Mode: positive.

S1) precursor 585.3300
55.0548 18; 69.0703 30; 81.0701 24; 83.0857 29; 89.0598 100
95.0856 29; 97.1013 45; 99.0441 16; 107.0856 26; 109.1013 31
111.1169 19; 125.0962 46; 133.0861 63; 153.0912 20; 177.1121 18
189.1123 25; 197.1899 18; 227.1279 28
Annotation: Best ion formula, uncertain: C30H49O11+. tR 3.6 min.
Assigned peaks: m/z 55.0548 C4H7+; m/z 69.0703 C5H9+; m/z 81.0701 C6H9+; m/z 83.0857 C6H11+; m/z 89.0598 C4H9O2+; m/z 95.0856 C7H11+; m/z 97.1013 C7H13+; m/z 99.0441 C5H7O2+; m/z 107.0856 C8H11+; m/z 109.1013 C8H13+; m/z 111.1169 C8H15+; m/z 133.0861 C6H13O3+; m/z 153.0912 C9H13O2+; m/z 177.1121 C8H17O4+; m/z 189.1123 C9H17O4+; m/z 197.1899 C13H25O+; m/z 227.1279 C12H19O4+

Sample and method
Species: Homo sapiens
MS platform: Q Exactive
Study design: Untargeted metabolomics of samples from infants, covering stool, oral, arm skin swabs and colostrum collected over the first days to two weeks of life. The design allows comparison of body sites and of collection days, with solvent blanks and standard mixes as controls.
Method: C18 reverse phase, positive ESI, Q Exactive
Extract: ethanol-water (9:1)
Material: oral cavity swab
Time: day 1
MassIVE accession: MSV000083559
